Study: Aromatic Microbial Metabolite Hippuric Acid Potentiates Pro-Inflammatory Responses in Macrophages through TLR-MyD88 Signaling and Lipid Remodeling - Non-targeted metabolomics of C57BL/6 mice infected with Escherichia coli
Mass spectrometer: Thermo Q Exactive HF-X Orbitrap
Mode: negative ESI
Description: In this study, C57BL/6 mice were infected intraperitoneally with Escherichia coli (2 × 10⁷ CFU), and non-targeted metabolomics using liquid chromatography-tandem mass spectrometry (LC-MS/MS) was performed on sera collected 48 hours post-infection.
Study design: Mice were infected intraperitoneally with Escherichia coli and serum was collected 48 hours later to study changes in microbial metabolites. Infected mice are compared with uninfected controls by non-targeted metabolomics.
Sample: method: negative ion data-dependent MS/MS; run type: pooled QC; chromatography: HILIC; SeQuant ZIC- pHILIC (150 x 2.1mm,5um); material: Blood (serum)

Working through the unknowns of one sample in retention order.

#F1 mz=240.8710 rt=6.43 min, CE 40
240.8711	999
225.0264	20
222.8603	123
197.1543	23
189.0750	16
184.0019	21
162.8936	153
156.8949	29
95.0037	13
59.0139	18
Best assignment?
Reads as inorganic or metal-containing ion. Estimated probability 0.80. The spectrum may be mixed.

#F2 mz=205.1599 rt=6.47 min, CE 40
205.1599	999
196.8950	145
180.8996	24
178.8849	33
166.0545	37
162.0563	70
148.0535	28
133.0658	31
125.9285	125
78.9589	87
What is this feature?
Tentative composition C14H21O-. The call may need more than this one scan.

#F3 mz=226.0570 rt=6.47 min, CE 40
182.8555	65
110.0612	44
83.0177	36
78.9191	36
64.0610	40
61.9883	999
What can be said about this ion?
Tentative composition C6H12NO8-. Estimated probability 0.73.

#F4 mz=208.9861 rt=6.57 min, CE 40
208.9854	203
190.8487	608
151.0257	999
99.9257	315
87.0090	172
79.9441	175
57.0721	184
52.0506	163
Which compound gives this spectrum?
Tentative composition C6H6ClO6-. This ion alone may not settle the call. Much of the strong signal is not assigned to this ion. The spectrum may be mixed.

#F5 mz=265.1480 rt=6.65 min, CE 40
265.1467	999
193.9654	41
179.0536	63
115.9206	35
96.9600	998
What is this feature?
[M-H]- of C12H26O4S; probably Dodecyl sulfate, CCCCCCCCCCCCOS(=O)(=O)O or a near isomer. Likely class: Organic sulfuric acids and derivatives. Estimated probability 0.82.
Chance of each structure for C12H26O4S [M-H]-: Dodecyl sulfate, CCCCCCCCCCCCOS(=O)(=O)O 0.44; other 0.56
Peak assignments: 265.1467 = precursor; 96.9600 = HO4S- (loss of C12H24)

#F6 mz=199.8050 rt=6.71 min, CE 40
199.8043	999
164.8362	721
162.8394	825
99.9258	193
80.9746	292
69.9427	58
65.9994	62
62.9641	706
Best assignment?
Reads as inorganic or metal-containing ion. Estimated probability 0.80.

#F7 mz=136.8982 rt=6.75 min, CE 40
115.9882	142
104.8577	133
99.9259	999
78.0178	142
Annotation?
Reads as inorganic or metal-containing ion. Estimated probability 0.65. The spectrum may be mixed.

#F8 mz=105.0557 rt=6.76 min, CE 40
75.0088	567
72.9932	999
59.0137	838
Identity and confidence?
Likely formula C4H10O3 ([M-H]-, ion C4H9O3-). Estimated probability 0.87. The spectrum may be mixed.
Chance of each structure for C4H10O3 [M-H]-: Diethylene glycol, OCCOCCO 0.38; 1-Deoxy-threitol, CC(O)C(O)CO 0.07; other 0.55
Peak assignments: 75.0088 = C2H3O3- (loss of C2H6); 59.0137 = C2H3O2- (loss of C2H6O)

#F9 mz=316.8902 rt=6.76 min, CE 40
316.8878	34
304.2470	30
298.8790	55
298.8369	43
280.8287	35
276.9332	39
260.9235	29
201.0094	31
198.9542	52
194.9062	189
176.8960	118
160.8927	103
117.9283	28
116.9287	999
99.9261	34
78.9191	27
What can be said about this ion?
Reads as inorganic or metal-containing ion. Estimated probability 0.80.

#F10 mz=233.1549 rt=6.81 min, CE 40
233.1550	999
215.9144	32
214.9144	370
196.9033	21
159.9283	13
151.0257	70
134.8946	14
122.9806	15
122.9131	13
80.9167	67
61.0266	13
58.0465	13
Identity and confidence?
Tentative composition C15H21O2-.

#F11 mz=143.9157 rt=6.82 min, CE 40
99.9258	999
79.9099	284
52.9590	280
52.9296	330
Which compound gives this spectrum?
Reads as inorganic or metal-containing ion. Estimated probability 0.65.

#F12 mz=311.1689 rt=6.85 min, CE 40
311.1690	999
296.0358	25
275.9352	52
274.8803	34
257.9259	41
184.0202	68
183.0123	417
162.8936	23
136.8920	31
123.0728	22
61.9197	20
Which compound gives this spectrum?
Tentative composition C17H27O3S-. Estimated probability 0.63.
Chance of each structure for C17H28O3S [M-H]-: 4-undecan-3-ylbenzenesulfonic acid, CCCCCCCCC(CC)c1ccc(S(=O)(=O)O)cc1 0.20; C11-LAS, CCCCCCC(CCCC)c1ccc(S(=O)(=O)O)cc1 0.08; 4-undecylbenzenesulfonic acid, CCCCCCCCCCCc1ccc(S(=O)(=O)O)cc1 0.06; 4-undecan-2-ylbenzenesulfonic acid, CCCCCCCCCC(C)c1ccc(S(=O)(=O)O)cc1 0.04; other 0.62
Peak assignments: 311.1690 = precursor; 184.0202 = C8H8O3S-•; 183.0123 = C8H7O3S- (loss of C9H20)

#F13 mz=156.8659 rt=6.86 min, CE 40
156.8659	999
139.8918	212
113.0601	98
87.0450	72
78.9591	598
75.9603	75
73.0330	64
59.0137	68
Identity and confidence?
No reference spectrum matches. No formula scored well. The spectrum may be mixed.

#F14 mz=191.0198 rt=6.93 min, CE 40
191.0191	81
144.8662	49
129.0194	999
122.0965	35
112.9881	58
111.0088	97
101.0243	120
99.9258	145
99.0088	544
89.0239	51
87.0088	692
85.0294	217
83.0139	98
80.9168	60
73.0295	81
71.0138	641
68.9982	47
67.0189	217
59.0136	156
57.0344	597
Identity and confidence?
Tentatively Citric acid, O=C(O)CC(O)(CC(=O)O)C(=O)O (C6H8O7, [M-H]-). Estimated probability 0.66.
Chance of each structure for C6H8O7 [M-H]-: Citric acid, O=C(O)CC(O)(CC(=O)O)C(=O)O 0.66; Glucaro-1,4-lactone, O=C1OC(C(O)C(=O)O)C(O)C1O 0.05; other 0.29
Peak assignments: 191.0191 = precursor; 129.0194 = C5H5O4- (loss of CH2O3); 112.9881 = C4HO4- (loss of C2H6O3); 111.0088 = C5H3O3- (loss of CH4O4); 101.0243 = C4H5O3- (loss of C2H2O4); 99.0088 = C4H3O3- (loss of C2H4O4); 89.0239 = C3H5O3- (loss of C3H2O4); 87.0088 = C3H3O3- (loss of C3H4O4); 85.0294 = C4H5O2- (loss of C2H2O5); 83.0139 = C4H3O2- (loss of C2H4O5); 73.0295 = C3H5O2- (loss of C3H2O5); 71.0138 = C3H3O2- (loss of C3H4O5); 68.9982 = C3HO2- (loss of C3H6O5); 67.0189 = C4H3O- (loss of C2H4O6); 59.0136 = C2H3O2- (loss of C4H4O5); 57.0344 = C3H5O- (loss of C3H2O6)

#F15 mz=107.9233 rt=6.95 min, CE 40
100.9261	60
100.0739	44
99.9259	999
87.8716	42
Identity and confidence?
Reads as inorganic or metal-containing ion. Estimated probability 0.65.

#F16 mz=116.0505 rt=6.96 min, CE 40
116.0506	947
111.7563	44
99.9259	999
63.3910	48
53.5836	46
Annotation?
The ion is C8H6N-. May be an in-source fragment.

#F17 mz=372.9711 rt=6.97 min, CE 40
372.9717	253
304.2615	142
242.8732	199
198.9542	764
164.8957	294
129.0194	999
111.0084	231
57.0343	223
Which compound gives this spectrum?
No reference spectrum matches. No formula scored well.

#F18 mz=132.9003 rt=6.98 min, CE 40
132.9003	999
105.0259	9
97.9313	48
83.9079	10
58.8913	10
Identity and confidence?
Reads as inorganic or metal-containing ion. Estimated probability 0.65.

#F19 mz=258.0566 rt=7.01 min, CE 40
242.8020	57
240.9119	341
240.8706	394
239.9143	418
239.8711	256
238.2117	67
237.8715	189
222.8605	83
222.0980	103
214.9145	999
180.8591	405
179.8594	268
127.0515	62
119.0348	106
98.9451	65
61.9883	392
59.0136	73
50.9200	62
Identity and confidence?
Reads as inorganic or metal-containing ion. Estimated probability 0.65.
